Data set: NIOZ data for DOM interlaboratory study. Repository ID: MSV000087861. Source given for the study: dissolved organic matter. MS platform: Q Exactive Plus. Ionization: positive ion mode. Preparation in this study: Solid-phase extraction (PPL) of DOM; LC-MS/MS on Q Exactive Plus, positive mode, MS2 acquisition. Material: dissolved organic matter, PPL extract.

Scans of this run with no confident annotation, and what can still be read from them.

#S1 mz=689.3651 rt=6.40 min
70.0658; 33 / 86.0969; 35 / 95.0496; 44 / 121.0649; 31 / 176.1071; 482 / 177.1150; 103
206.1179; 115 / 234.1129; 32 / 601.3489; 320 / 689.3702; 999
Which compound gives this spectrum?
Candidate ion formulas, none certain: C36H53N2O11+ (97% of fragment height). By mass alone: 121.0649 C8H9O+, 95.0496 C6H7O+, 86.0969 C5H12N+, 70.0658 C4H8N+.

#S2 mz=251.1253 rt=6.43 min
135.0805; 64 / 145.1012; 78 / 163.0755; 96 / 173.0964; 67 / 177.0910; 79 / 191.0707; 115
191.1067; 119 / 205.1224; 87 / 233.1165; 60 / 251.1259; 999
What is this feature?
C12H20NaO4+; most likely C12H20O4 as [M+Na]+. No structure assigned. This scan alone may not settle the call. (p = 0.84).
Fragment ions: m/z 135.0805 C9H11O+; m/z 145.1012 C11H13+; m/z 163.0755 C10H11O2+ (C2H9NaO2 lost); m/z 173.0964 C12H13O+ (H7NaO3 lost); m/z 177.0910 C11H13O2+ (CH7NaO2 lost); m/z 191.1067 C12H15O2+ (H5NaO2 lost); m/z 233.1165 C12H18NaO3+ (H2O lost); m/z 251.1259 C12H20NaO4+ precursor

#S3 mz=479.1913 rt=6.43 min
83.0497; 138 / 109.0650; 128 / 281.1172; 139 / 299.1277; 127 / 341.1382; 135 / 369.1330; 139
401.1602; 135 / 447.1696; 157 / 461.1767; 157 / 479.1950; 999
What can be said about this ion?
Best ion formula, uncertain: C24H31O10+. (p = 0.83).
Fragment ions: m/z 83.0497 C5H7O+; m/z 109.0650 C7H9O+; m/z 281.1172 C18H17O3+; m/z 401.1602 C22H25O7+ (C2H6O3 lost); m/z 479.1950 C24H31O10+ precursor

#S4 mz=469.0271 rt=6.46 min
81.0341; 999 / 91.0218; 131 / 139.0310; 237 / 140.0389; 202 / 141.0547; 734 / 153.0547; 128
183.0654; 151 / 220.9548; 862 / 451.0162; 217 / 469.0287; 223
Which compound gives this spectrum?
By mass alone: 153.0547 C8H9O3+, 141.0547 C7H9O3+, 81.0341 C5H5O+.

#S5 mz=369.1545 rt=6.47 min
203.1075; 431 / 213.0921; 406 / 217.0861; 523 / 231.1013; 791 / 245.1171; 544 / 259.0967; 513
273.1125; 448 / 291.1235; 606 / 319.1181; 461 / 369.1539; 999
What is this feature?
C18H25O8+; most likely C18H24O8 as [M+H]+. No structure assigned. (p = 0.84).
Fragment ions: m/z 203.1075 C13H15O2+; m/z 217.0861 C13H13O3+; m/z 245.1171 C15H17O3+; m/z 259.0967 C15H15O4+; m/z 273.1125 C16H17O4+ (C2H8O4 lost); m/z 291.1235 C16H19O5+ (C2H6O3 lost); m/z 319.1181 C17H19O6+ (CH6O2 lost); m/z 369.1539 C18H25O8+ precursor

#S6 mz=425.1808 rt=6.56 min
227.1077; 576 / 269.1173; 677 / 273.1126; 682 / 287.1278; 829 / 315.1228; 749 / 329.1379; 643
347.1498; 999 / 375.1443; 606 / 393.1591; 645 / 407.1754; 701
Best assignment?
C21H29O9+; most likely C21H28O9 as [M+H]+. No structure assigned. (p = 0.76).
Fragment ions: m/z 227.1077 C15H15O2+; m/z 273.1126 C16H17O4+; m/z 287.1278 C17H19O4+; m/z 315.1228 C18H19O5+; m/z 347.1498 C19H23O6+ (C2H6O3 lost); m/z 375.1443 C20H23O7+ (CH6O2 lost)

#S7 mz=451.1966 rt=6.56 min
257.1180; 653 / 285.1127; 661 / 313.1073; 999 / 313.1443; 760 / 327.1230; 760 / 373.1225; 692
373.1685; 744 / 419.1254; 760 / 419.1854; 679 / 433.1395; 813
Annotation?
C23H31O9+; most likely C23H30O9 as [M+H]+. No structure assigned. (p = 0.75).
Fragment ions: m/z 257.1180 C16H17O3+; m/z 285.1127 C17H17O4+; m/z 313.1443 C19H21O4+

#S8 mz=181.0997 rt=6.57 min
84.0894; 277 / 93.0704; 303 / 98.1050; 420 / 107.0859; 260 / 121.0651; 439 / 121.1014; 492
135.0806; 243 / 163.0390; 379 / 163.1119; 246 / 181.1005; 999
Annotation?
By mass alone: 107.0859 C8H11+, 93.0704 C7H9+.
